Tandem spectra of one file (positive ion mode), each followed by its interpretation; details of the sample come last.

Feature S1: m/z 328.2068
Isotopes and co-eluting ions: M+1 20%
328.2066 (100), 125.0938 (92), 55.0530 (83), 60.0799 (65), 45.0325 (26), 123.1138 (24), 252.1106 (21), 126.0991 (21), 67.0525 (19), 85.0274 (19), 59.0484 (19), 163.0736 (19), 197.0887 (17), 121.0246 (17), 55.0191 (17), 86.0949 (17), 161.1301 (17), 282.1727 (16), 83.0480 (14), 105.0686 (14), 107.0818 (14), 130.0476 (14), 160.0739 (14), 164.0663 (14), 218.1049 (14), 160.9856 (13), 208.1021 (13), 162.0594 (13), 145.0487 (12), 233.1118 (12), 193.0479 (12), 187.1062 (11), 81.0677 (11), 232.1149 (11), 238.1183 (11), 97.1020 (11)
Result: Ion formula C17H30NO5+; adduct and structure open. A better scan would help confirm this. RT 8.0 min. Collision energy 20.
Peaks:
328.2066: C17H30NO5+ (precursor)
232.1149: C10H18NO5+ (loss of C7H12)
163.0736: C10H11O2+
161.1301: C12H17+
160.0739: C10H10NO+
145.0487: C6H9O4+
130.0476: C5H8NO3+
125.0938: C8H13O+
105.0686: C8H9+
97.1020: C7H13+
86.0949: C5H12N+
85.0274: C4H5O2+
83.0480: C5H7O+
81.0677: C6H9+
67.0525: C5H7+
60.0799: C3H10N+
59.0484: C3H7O+
55.0530: C4H7+
55.0191: C3H3O+
45.0325: C2H5O+

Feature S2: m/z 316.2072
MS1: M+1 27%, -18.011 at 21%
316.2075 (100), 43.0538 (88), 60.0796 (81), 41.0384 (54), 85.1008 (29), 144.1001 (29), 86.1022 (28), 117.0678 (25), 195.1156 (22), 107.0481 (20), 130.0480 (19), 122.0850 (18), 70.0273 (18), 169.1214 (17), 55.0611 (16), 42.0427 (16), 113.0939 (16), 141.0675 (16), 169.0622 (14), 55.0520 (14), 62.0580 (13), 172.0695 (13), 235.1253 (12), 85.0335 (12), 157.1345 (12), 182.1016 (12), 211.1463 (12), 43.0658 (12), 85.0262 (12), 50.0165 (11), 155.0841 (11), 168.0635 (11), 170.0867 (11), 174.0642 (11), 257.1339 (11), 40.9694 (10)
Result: Ion formula probably C16H30NO5+. A better scan would help confirm this. RT 8.0 min. Collision energy 20.
Peaks:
316.2075: C16H30NO5+ (precursor)
182.1016: C6H16NO5+
169.1214: C10H17O2+
169.0622: C12H9O+
168.0635: C8H10NO3+
155.0841: C12H11+
144.1001: C7H14NO2+
141.0675: C11H9+
130.0480: C5H8NO3+
117.0678: C9H9+
113.0939: C7H13O+
107.0481: C7H7O+
85.1008: C6H13+
85.0262: C4H5O2+
70.0273: C3H4NO+
62.0580: C2H8NO+
60.0796: C3H10N+
43.0538: C3H7+
41.0384: C3H5+

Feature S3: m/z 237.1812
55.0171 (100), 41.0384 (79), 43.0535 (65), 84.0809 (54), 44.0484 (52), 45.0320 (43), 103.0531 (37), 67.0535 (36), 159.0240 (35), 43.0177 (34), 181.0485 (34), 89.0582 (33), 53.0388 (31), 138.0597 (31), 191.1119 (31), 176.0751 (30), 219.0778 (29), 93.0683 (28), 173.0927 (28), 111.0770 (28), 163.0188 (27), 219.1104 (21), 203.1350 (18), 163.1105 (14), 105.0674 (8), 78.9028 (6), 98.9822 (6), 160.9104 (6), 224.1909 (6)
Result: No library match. No confident formula. Small ions: 89.0582 C4H9O2+, 45.0320 C2H5O+, 44.0484 C2H6N+, 43.0535 C3H7+, 43.0177 C2H3O+, 41.0384 C3H5+. The spectrum may be mixed. RT 8.0 min. Collision energy 20.

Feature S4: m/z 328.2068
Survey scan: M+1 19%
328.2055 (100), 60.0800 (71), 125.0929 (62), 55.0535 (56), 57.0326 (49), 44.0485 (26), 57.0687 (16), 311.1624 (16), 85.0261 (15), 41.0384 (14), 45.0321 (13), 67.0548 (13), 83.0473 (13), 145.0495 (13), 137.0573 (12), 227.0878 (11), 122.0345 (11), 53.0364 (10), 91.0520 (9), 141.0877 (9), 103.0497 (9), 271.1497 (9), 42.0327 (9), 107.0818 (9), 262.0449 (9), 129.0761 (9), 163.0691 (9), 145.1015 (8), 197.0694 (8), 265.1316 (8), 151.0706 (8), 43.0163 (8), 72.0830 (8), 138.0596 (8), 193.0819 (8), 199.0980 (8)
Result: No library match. No confident formula. Small ions: 67.0548 C5H7+, 60.0800 C3H10N+, 57.0687 C4H9+, 57.0326 C3H5O+, 55.0535 C4H7+, 45.0321 C2H5O+, 44.0485 C2H6N+, 43.0163 C2H3O+, 42.0327 C2H4N+, 41.0384 C3H5+. RT 8.0 min. Collision energy 20.

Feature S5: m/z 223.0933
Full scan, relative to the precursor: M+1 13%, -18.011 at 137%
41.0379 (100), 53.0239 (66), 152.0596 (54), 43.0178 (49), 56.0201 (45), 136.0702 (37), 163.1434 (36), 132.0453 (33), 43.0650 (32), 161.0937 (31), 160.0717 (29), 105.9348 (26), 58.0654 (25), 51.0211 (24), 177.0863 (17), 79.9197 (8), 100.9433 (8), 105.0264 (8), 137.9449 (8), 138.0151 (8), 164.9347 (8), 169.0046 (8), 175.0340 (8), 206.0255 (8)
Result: Ion formula probably C12H15O4+. A better scan would help confirm this. RT 8.0 min. Collision energy 20.

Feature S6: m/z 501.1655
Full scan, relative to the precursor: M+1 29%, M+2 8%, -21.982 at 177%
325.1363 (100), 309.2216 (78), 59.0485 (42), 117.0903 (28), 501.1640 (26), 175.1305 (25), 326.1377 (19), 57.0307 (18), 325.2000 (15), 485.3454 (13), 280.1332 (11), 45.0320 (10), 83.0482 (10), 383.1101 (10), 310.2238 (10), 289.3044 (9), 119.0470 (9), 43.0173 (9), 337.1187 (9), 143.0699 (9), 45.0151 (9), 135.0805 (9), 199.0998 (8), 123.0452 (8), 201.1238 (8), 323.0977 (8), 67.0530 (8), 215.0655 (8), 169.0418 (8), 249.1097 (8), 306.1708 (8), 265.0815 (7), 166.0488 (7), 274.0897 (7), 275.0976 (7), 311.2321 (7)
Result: Ion formula probably C24H30NaO10+. This ion alone may not settle the call. RT 8.0 min. Collision energy 20.
Peaks:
325.1363: C18H22NaO4+
323.0977: C12H19O10+
275.0976: C8H19O10+
215.0655: C11H12NaO3+
201.1238: C12H18NaO+
175.1305: C9H19O3+
143.0699: C7H11O3+
135.0805: C9H11O+
123.0452: C7H7O2+
117.0903: C6H13O2+
59.0485: C3H7O+
45.0320: C2H5O+
43.0173: C2H3O+

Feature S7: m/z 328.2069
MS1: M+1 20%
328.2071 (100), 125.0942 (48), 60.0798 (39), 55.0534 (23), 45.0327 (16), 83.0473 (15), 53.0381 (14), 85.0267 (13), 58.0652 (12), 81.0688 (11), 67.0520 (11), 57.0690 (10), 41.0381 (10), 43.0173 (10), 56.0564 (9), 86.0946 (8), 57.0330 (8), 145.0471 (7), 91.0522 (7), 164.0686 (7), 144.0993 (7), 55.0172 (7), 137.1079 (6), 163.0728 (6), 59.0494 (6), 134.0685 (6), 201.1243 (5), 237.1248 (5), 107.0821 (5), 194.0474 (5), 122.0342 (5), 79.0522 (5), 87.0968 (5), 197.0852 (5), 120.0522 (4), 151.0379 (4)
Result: Ion formula C17H30NO5+; adduct and structure open. A better scan would help confirm this. RT 8.0 min. Collision energy 20.
Peaks:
328.2071: C17H30NO5+ (precursor)
201.1243: C14H17O+
164.0686: C9H10NO2+
163.0728: C10H11O2+
151.0379: C8H7O3+
145.0471: C6H9O4+
144.0993: C7H14NO2+
125.0942: C8H13O+
91.0522: C7H7+
86.0946: C5H12N+
85.0267: C4H5O2+
83.0473: C5H7O+
81.0688: C6H9+
79.0522: C6H7+
67.0520: C5H7+
60.0798: C3H10N+
59.0494: C3H7O+
58.0652: C3H8N+
57.0690: C4H9+
57.0330: C3H5O+
55.0534: C4H7+
55.0172: C3H3O+
53.0381: C4H5+
45.0327: C2H5O+
43.0173: C2H3O+
41.0381: C3H5+

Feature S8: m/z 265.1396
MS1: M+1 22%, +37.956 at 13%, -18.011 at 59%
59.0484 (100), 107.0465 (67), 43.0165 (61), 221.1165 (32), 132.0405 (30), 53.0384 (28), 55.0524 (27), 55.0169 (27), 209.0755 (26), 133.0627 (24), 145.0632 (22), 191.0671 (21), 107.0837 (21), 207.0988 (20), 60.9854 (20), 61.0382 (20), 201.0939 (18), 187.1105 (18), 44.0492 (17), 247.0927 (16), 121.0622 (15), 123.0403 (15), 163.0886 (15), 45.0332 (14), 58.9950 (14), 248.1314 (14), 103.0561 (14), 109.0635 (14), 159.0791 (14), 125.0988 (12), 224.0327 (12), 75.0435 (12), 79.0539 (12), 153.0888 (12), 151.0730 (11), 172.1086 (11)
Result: Likely formula C15H20O4 ([M+H]+, ion C15H21O4+). A better scan would help confirm this. RT 8.0 min. Collision energy 20.
Peaks:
221.1165: C13H17O3+ (loss of C2H4O)
207.0988: C12H15O3+ (loss of C3H6O)
191.0671: C11H11O3+ (loss of C4H10O)
187.1105: C13H15O+ (loss of C2H6O3)
159.0791: C11H11O+
153.0888: C9H13O2+
151.0730: C9H11O2+
145.0632: C10H9O+
133.0627: C9H9O+
109.0635: C7H9O+
107.0837: C8H11+
79.0539: C6H7+
75.0435: C3H7O2+
59.0484: C3H7O+
55.0524: C4H7+
55.0169: C3H3O+
53.0384: C4H5+
45.0332: C2H5O+
43.0165: C2H3O+

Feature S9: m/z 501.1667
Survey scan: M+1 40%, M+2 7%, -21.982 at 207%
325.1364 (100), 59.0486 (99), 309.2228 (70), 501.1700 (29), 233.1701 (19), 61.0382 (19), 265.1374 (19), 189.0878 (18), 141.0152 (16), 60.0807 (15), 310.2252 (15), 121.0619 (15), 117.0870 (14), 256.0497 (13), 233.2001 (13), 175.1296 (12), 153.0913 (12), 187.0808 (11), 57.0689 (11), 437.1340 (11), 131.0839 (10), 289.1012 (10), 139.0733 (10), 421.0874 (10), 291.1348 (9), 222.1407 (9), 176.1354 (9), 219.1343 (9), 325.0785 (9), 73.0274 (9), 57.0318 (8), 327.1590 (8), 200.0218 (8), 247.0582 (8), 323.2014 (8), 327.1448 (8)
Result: Ion formula probably C24H30NaO10+. This ion alone may not settle the call. RT 8.0 min. Collision energy 20.
Peaks:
501.1700: C24H30NaO10+ (precursor)
327.1590: C20H23O4+
327.1448: C16H23O7+
325.1364: C18H22NaO4+
289.1012: C14H18NaO5+
265.1374: C13H22NaO4+
153.0913: C9H13O2+
141.0152: C4H6NaO4+
121.0619: C6H10NaO+
73.0274: C3H5O2+
59.0486: C3H7O+
57.0689: C4H9+
57.0318: C3H5O+

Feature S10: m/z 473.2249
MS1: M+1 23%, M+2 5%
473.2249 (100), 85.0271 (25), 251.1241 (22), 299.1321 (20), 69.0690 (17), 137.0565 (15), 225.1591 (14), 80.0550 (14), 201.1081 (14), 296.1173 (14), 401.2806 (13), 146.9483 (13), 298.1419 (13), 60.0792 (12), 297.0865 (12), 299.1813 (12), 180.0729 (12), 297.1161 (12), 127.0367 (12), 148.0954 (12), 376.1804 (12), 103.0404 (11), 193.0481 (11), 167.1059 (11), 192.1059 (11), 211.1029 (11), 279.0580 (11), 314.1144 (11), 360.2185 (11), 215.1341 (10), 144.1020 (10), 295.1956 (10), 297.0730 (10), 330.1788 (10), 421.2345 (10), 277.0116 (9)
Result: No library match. No confident formula. Small ions: 148.0954 C6H14NO3+, 69.0690 C5H9+, 60.0792 C3H10N+. RT 8.0 min. Collision energy 20.

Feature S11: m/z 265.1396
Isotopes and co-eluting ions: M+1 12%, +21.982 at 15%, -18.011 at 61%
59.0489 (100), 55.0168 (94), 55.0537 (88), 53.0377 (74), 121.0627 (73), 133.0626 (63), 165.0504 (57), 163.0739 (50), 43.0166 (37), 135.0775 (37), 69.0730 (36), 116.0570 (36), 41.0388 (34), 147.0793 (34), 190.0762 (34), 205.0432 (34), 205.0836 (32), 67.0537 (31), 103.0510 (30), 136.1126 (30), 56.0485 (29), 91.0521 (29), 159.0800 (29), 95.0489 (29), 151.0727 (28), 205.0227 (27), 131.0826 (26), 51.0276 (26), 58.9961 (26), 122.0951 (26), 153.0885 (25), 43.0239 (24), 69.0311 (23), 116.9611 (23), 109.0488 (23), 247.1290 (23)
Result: Ion formula C15H21O4+; adduct and structure open. A better scan would help confirm this. RT 8.0 min. Collision energy 20.
Peaks:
247.1290: C15H19O3+ (loss of H2O)
205.0836: C12H13O3+ (loss of C3H8O)
163.0739: C10H11O2+
159.0800: C11H11O+
153.0885: C9H13O2+
151.0727: C9H11O2+
147.0793: C10H11O+
133.0626: C9H9O+
121.0627: C8H9O+
109.0488: C3H9O4+
95.0489: C6H7O+
91.0521: C7H7+
67.0537: C5H7+
59.0489: C3H7O+
55.0537: C4H7+
55.0168: C3H3O+
53.0377: C4H5+
43.0166: C2H3O+
41.0388: C3H5+

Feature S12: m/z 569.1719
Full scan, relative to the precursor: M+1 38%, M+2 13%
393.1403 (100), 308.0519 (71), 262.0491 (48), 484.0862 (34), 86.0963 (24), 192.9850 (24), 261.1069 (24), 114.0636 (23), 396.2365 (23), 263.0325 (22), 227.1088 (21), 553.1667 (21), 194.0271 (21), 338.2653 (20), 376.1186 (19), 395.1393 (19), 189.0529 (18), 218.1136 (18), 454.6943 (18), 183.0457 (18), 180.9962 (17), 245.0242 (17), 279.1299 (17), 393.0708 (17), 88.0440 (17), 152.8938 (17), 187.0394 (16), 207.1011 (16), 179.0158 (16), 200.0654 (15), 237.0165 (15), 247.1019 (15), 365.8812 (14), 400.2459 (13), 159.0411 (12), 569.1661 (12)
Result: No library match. No confident formula. Losses from the precursor: C6H8O6 to 393.1403. Small ions: 86.0963 C5H12N+. RT 8.0 min. Collision energy 20.

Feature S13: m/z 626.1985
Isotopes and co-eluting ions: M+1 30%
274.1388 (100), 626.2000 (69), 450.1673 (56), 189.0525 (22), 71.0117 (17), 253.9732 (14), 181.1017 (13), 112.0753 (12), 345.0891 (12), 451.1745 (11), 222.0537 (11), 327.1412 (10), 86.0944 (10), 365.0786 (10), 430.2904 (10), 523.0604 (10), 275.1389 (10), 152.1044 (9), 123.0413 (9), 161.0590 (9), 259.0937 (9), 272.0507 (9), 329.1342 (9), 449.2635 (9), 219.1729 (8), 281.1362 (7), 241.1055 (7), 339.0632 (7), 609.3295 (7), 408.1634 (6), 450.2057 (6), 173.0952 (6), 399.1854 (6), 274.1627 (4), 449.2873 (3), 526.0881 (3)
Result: Ion formula probably C28H36NO15+. A better scan would help confirm this. RT 8.0 min. Collision energy 20.
Peaks:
626.2000: C28H36NO15+ (precursor)
450.2057: C23H32NO8+
408.1634: C20H26NO8+
327.1412: C16H23O7+
281.1362: C15H21O5+
275.1389: C20H19O+
274.1627: C13H24NO5+
259.0937: C15H15O4+
241.1055: C12H17O5+
222.0537: C14H8NO2+
219.1729: C15H23O+
189.0525: C11H9O3+
181.1017: C14H13+
173.0952: C12H13O+
161.0590: C10H9O2+
152.1044: C9H14NO+
112.0753: C6H10NO+
86.0944: C5H12N+
71.0117: C3H3O2+

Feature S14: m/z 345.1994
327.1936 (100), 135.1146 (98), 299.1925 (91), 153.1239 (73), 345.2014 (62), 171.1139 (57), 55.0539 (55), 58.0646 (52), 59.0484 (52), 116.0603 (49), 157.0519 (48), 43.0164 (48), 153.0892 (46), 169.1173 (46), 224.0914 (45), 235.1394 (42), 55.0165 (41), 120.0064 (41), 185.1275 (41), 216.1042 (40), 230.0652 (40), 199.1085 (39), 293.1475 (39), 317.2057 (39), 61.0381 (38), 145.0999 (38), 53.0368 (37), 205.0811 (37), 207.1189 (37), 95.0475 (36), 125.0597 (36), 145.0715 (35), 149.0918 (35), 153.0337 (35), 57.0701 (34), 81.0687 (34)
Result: Ion formula probably C21H29O4+. A better scan would help confirm this. RT 8.0 min. Collision energy 20.

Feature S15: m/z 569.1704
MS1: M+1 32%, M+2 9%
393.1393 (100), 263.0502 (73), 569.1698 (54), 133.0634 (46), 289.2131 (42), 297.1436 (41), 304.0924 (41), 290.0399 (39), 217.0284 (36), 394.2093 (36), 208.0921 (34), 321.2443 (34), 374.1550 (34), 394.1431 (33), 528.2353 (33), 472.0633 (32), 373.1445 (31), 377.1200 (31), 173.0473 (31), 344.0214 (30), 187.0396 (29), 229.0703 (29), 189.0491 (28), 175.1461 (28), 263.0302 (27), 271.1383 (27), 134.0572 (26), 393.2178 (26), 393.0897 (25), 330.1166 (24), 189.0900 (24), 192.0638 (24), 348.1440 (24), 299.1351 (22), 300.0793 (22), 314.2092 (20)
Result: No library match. No confident formula. Losses from the precursor: C6H8O6 to 393.1393. RT 8.0 min. Collision energy 20.

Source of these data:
Organism: Homo sapiens
Acquired on: Bruker TIMS tof MS
Preparation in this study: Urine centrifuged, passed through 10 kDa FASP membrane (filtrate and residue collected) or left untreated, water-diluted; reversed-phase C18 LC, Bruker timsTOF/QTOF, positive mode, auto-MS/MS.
Material: urine
Extract: untreated raw urine
Sample: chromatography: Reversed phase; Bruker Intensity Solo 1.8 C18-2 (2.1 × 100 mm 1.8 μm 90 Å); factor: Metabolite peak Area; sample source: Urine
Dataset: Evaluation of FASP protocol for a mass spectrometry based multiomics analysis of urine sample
